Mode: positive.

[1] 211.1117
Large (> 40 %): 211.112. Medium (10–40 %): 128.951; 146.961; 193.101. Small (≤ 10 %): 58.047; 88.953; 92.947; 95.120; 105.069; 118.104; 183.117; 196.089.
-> The ion is C15H15O+. A better scan would help confirm this. It comes off at 4.0 min.

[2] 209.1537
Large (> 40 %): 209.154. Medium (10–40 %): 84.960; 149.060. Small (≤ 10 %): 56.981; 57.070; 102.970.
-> Best ion formula, uncertain: C13H21O2+. Another ion of the same compound would help confirm this. It comes off at 4.2 min.

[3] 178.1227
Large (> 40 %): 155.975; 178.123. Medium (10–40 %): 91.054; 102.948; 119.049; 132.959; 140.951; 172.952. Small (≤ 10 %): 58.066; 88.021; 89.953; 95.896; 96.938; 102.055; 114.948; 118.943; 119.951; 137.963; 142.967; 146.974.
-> The ion is C11H16NO+. A better scan would help confirm this. It comes off at 4.3 min.

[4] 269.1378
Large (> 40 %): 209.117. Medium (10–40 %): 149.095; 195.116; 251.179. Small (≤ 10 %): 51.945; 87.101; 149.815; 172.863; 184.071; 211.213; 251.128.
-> Likely formula C14H20O5 ([M+H]+, ion C14H21O5+). A better scan would help confirm this. It comes off at 4.4 min.
Possible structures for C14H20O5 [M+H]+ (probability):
  40% 3,4-dimethyl-5-carboxyethyl-2-furanpentanoic acid, Cc1c(CCCCC(=O)O)oc(CCC(=O)O)c1C
  19% CCCCCc1oc(CCC(=O)O)c(C(=O)O)c1C
  3% 2-[3-(carboxymethyl)-5-hydroxy-1-adamantyl]acetic acid, O=C(O)CC12CC3CC(O)(C1)CC(CC(=O)O)(C3)C2
  3% CC1CCC2CC(=O)OC3OC4(C)CCC1C23OO4
  35% something else

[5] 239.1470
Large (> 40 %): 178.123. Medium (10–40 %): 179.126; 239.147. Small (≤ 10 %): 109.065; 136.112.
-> Likely formula C13H19NO3 ([M+H]+, ion C13H20NO3+). The selected precursor is its M+1 isotope peak. It comes off at 4.6 min.

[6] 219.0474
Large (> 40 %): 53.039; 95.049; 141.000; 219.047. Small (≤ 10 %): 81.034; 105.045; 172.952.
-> Assigned ions: 141.000 C6H5O2S+, 95.049 C6H7O+, 53.039 C4H5+. [M+H]+ of C12H10O2S, probably Diphenylsulfone, O=S(=O)(c1ccccc1)c1ccccc1. Likely class: Benzene and substituted derivatives. It comes off at 4.7 min.
Possible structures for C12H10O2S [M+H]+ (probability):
  89% Diphenylsulfone, O=S(=O)(c1ccccc1)c1ccccc1
  11% something else

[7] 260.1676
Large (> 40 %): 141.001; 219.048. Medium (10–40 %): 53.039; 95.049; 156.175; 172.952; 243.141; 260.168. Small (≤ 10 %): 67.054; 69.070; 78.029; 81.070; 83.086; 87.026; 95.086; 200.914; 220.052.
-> Fragment formulas: 95.049 C6H7O+, 53.039 C4H5+. Best ion formula, uncertain: C13H26NO2S+. It comes off at 4.7 min.

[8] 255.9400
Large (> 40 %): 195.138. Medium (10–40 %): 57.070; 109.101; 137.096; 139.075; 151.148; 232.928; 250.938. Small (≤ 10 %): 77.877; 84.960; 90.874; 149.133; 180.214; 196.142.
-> Unassigned. It comes off at 4.8 min.

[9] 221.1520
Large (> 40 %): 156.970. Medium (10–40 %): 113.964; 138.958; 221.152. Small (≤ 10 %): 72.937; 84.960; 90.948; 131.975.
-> The ion is C12H22NaO2+. Another ion of the same compound would help confirm this. Some main peaks are unassigned, so the spectrum may be mixed. It comes off at 4.9 min.

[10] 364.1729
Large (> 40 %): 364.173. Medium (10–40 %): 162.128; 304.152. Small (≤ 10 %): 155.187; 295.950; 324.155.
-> Main product ions: 304.152 C15H23NNaO4+, 162.128 C11H16N+. Best ion formula, uncertain: C17H27NNaO6+. It comes off at 4.9 min.

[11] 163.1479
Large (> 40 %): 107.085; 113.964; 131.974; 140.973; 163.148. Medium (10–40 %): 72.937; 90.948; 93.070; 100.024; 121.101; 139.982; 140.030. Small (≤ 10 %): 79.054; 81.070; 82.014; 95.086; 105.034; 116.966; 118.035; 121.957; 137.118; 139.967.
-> Assigned ions: 121.101 C9H13+, 107.085 C8H11+, 93.070 C7H9+, 81.070 C6H9+. The ion is C12H19+. Some main peaks are unassigned, so the spectrum may be mixed. It comes off at 4.9 min.

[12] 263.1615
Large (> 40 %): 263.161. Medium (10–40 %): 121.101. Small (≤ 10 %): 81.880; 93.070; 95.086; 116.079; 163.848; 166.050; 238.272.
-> Low-mass fragments fit 121.101 C9H13+, 95.086 C7H11+, 93.070 C7H9+. It comes off at 5.1 min.

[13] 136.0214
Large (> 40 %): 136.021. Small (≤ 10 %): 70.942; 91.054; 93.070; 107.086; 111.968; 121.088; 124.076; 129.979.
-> No confident match or formula. It comes off at 5.1 min.

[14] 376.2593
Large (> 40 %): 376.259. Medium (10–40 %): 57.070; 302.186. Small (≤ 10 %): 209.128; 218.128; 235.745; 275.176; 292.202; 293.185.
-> Fragments: 302.186 C17H24N3O2+, 293.185 C16H25N2O3+, 57.070 C4H9+. [M+H]+ of C21H33N3O3, probably CC(C)(C)C(=O)Nc1cc(NC(=O)C(C)(C)C)cc(NC(=O)C(C)(C)C)c1. It comes off at 5.4 min.
Possible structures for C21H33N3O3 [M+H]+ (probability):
  75% CC(C)(C)C(=O)Nc1cc(NC(=O)C(C)(C)C)cc(NC(=O)C(C)(C)C)c1
  25% something else

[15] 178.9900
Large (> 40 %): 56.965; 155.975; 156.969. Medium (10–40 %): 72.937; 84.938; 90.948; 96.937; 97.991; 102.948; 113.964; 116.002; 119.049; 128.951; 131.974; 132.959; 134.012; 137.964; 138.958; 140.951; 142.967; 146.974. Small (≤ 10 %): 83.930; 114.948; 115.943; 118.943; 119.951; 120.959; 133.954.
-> Reads as inorganic or metal-containing ion. It comes off at 5.4 min.

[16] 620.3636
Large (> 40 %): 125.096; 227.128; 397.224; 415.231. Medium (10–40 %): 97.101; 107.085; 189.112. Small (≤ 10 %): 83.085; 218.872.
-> Assigned ions: 415.231 C21H35O8+, 397.224 C21H33O7+, 227.128 C12H19O4+, 189.112 C9H17O4+, 125.096 C8H13O+, 97.101 C7H13+. Best ion formula, uncertain: C30H54NO12+. It comes off at 5.6 min.

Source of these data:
Organism: Rattus norvegicus
Mass spectrometer: Q Exactive
Preparation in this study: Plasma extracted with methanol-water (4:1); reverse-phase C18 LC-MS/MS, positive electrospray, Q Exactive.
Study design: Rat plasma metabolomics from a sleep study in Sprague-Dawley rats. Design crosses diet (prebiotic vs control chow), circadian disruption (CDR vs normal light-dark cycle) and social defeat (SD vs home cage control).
Sample metadata: method: C18 reverse phase, positive mode, Q Exactive; extract: methanol-water (4:1); material: blood plasma; latitude and longitude as deposited: 40.10 N, 102.50 W; time: day 60; light cycle: circadian disruption; treatment: prebiotic diet; strain: Sprague-Dawley
Dataset: ONR Primary - Rat - plasma
